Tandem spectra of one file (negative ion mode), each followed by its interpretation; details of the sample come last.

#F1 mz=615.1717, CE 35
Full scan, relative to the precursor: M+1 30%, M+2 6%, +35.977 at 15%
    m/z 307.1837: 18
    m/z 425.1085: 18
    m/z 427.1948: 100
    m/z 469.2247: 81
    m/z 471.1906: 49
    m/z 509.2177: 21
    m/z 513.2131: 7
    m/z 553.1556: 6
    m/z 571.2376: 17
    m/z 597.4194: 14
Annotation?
The ion is C30H31O14-. A better scan would help confirm this. Much of the strong signal is not assigned to this ion. Elutes at 3329 s.

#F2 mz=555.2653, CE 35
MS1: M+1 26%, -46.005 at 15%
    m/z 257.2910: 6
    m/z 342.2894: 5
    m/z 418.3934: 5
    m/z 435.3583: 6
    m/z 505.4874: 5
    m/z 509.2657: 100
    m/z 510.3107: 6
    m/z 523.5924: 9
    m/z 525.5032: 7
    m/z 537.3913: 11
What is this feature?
Tentative composition C24H43O14-. Elutes at 3336 s.

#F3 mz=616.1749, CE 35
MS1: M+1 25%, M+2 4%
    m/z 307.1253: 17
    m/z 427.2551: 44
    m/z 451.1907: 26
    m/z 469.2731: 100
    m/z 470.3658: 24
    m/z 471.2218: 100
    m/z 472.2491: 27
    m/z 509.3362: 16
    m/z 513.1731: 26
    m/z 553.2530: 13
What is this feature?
The ion is C30H31O14-. The selected precursor is its M+1 isotope peak. Elutes at 3342 s.

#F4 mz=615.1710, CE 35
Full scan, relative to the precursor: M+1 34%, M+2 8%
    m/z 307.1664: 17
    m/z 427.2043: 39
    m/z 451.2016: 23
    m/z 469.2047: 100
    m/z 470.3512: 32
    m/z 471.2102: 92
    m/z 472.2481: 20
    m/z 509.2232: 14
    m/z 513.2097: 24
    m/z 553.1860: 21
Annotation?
The ion is C30H31O14-. A better scan would help confirm this. Much of the strong signal is not assigned to this ion. Elutes at 3346 s.

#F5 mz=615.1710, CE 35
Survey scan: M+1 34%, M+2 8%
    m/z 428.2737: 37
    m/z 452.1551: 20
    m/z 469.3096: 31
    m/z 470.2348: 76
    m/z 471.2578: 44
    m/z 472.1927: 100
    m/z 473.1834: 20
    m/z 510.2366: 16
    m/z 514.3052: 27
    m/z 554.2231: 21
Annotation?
The ion is C30H31O14-. A better scan would help confirm this. Much of the strong signal is not assigned to this ion. Elutes at 3346 s.

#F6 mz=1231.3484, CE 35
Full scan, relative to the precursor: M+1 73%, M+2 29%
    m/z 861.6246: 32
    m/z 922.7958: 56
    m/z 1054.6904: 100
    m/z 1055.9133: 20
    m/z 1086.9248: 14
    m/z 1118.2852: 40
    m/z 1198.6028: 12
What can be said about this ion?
Tentative composition C60H63O28-. This ion alone may not settle the call. Much of the strong signal is not assigned to this ion. Elutes at 3346 s.

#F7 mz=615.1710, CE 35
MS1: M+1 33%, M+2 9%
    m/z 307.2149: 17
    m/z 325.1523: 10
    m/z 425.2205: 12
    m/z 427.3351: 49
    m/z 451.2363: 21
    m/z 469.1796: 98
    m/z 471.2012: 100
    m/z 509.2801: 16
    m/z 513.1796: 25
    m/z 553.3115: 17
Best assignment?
The ion is C30H31O14-. A better scan would help confirm this. Much of the strong signal is not assigned to this ion. Elutes at 3349 s.

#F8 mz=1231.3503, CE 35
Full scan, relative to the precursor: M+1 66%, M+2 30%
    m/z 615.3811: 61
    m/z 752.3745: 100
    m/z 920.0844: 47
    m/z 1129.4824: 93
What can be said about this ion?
Tentative composition C60H63O28-. This ion alone may not settle the call. Much of the strong signal is not assigned to this ion. Elutes at 3350 s.

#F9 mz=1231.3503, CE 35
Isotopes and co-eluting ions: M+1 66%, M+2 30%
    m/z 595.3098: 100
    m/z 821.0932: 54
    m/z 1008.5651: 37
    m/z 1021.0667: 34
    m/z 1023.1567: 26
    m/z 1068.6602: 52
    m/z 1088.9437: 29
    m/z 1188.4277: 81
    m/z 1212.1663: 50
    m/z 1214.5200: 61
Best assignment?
Tentative composition C60H63O28-. This ion alone may not settle the call. Much of the strong signal is not assigned to this ion. Elutes at 3350 s.

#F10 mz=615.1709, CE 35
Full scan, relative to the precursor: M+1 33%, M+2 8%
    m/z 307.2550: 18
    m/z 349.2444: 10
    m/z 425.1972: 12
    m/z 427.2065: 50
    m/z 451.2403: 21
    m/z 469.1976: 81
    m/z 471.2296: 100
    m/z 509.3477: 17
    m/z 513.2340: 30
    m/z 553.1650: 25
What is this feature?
The ion is C30H31O14-. A better scan would help confirm this. Much of the strong signal is not assigned to this ion. Elutes at 3353 s.

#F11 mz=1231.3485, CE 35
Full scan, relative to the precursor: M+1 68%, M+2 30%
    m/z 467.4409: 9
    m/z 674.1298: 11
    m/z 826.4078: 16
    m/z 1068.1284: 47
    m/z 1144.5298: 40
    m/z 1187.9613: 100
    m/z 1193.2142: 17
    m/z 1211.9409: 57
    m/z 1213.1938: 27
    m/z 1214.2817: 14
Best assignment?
Tentative composition C60H63O28-. This ion alone may not settle the call. Much of the strong signal is not assigned to this ion. Elutes at 3353 s.

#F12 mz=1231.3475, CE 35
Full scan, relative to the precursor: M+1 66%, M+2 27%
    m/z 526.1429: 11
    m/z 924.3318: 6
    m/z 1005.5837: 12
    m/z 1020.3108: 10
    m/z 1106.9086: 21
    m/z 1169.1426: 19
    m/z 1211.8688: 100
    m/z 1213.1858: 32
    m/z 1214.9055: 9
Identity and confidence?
Tentative composition C60H63O28-. This ion alone may not settle the call. Much of the strong signal is not assigned to this ion. Elutes at 3356 s.

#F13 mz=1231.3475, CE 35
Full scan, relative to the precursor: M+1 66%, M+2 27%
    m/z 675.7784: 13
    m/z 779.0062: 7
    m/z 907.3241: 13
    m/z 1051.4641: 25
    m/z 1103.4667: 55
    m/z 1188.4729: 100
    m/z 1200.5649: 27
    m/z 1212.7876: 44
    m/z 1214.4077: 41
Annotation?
Tentative composition C60H63O28-. This ion alone may not settle the call. Much of the strong signal is not assigned to this ion. Elutes at 3356 s.

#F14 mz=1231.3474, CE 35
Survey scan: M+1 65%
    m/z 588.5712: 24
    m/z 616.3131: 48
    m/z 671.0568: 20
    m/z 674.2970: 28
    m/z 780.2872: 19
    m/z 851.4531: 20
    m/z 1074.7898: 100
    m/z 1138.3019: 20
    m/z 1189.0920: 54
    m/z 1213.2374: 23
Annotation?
Tentative composition C60H63O28-. This ion alone may not settle the call. Much of the strong signal is not assigned to this ion. Elutes at 3359 s.

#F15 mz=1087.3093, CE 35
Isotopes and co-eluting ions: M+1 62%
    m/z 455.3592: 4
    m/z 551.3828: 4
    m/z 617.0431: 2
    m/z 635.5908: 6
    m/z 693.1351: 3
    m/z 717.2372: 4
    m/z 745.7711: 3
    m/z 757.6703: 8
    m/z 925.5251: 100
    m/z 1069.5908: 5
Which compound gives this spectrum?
Tentative composition C54H55O24-. Much of the strong signal is not assigned to this ion. Elutes at 3363 s.

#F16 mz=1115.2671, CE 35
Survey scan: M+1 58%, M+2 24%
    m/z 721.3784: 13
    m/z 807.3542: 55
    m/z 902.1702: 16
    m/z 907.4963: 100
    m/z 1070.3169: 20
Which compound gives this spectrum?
Tentative composition C54H51O26-. A better scan would help confirm this. Much of the strong signal is not assigned to this ion. Elutes at 3367 s.

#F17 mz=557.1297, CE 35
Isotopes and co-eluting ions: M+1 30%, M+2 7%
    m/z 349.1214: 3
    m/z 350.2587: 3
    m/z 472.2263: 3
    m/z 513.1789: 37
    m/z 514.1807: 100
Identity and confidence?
Tentative composition C27H25O13-. A better scan would help confirm this. Much of the strong signal is not assigned to this ion. Elutes at 3367 s.

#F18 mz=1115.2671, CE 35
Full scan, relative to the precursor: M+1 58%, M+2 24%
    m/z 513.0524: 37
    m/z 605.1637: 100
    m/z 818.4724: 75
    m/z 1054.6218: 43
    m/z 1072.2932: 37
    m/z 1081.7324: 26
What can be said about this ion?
Tentative composition C54H51O26-. A better scan would help confirm this. Much of the strong signal is not assigned to this ion. Elutes at 3368 s.

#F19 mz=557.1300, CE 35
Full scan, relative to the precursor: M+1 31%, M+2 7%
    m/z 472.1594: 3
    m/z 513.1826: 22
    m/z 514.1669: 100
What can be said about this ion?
Tentative composition C27H25O13-. A better scan would help confirm this. Much of the strong signal is not assigned to this ion. Elutes at 3370 s.

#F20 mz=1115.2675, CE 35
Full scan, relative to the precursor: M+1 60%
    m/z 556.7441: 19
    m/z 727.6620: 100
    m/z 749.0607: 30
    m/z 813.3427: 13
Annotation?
Tentative composition C54H51O26-. Much of the strong signal is not assigned to this ion. Elutes at 3371 s.

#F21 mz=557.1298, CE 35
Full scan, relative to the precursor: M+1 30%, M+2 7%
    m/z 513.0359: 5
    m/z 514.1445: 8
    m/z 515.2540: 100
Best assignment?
Tentative composition C27H25O13-. A better scan would help confirm this. Much of the strong signal is not assigned to this ion. Elutes at 3373 s.

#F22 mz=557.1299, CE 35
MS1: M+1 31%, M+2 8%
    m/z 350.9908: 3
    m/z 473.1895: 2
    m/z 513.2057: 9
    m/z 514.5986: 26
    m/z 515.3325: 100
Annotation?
Tentative composition C27H25O13-. A better scan would help confirm this. Much of the strong signal is not assigned to this ion. Elutes at 3376 s.

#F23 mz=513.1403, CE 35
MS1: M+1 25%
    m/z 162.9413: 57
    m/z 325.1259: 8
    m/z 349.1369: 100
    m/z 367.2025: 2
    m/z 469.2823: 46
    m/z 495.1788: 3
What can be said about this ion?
The ion is C26H25O11-. A better scan would help confirm this. Much of the strong signal is not assigned to this ion. Elutes at 3379 s.

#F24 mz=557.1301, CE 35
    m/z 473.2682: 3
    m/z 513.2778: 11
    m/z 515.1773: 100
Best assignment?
Tentative composition C27H25O13-. A better scan would help confirm this. Much of the strong signal is not assigned to this ion. Elutes at 3379 s.

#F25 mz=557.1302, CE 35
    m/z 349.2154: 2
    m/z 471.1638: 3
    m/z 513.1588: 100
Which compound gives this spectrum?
Tentative composition C27H25O13-. A better scan would help confirm this. Much of the strong signal is not assigned to this ion. Elutes at 3387 s.

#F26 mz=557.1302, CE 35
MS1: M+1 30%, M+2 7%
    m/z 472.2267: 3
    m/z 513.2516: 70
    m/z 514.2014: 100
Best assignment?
Tentative composition C27H25O13-. A better scan would help confirm this. Much of the strong signal is not assigned to this ion. Elutes at 3390 s.

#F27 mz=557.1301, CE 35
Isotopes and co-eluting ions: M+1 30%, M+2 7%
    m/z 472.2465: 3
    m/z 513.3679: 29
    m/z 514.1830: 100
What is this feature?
Tentative composition C27H25O13-. A better scan would help confirm this. Much of the strong signal is not assigned to this ion. Elutes at 3394 s.

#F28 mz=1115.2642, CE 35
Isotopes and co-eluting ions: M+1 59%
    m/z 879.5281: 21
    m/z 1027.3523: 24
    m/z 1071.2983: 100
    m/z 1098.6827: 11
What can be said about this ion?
Tentative composition C54H51O26-. This ion alone may not settle the call. Much of the strong signal is not assigned to this ion. Elutes at 3396 s.

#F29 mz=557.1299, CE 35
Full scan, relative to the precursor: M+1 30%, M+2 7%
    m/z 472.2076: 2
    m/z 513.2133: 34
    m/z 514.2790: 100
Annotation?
Tentative composition C27H25O13-. A better scan would help confirm this. Much of the strong signal is not assigned to this ion. Elutes at 3397 s.

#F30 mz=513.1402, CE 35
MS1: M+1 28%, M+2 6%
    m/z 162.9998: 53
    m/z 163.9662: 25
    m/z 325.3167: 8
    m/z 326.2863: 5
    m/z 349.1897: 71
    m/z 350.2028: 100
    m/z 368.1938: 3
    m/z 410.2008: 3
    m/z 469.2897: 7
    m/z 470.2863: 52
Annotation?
The ion is C26H25O11-. A better scan would help confirm this. Much of the strong signal is not assigned to this ion. Elutes at 3399 s.

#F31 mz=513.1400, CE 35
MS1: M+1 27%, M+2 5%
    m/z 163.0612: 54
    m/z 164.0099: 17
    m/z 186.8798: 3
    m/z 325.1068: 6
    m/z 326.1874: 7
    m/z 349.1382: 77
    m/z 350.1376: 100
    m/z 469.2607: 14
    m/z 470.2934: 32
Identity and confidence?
The ion is C26H25O11-. A better scan would help confirm this. Elutes at 3402 s.

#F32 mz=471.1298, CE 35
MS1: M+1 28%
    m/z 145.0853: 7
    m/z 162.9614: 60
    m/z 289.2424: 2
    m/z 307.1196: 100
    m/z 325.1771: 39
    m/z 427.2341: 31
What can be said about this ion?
The ion is C24H23O10-. A better scan would help confirm this. Much of the strong signal is not assigned to this ion. Elutes at 3406 s.

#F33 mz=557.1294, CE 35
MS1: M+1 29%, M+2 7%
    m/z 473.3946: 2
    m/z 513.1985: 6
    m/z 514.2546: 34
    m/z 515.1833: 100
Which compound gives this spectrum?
Tentative composition C27H25O13-. A better scan would help confirm this. Much of the strong signal is not assigned to this ion. Elutes at 3409 s.

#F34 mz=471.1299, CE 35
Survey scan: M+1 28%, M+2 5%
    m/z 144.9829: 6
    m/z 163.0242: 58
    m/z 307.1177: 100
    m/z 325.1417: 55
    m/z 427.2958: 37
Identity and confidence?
[M-H]- of C24H24O10; a weak lead is O=C(C=Cc1ccc(O)cc1)OCC1OC(OC(=O)C=Cc2ccc(O)cc2)C(O)C(O)C1O or something close to it. A better scan would help confirm this. Confidence 0.59. Elutes at 3410 s.
Fragment ions: 307.1177 = C16H19O6-; 163.0242 = C5H7O6-

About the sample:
Listed for the study as a whole: Petroselinum crispum, blank sample
Mass spectrometer: LTQ-FT (Thermo Fisher Scientific)
This injection: cultivar: Paramount; organism: Petroselinum crispum; tissue: shoot
Title: LC-MS analysis of parsley
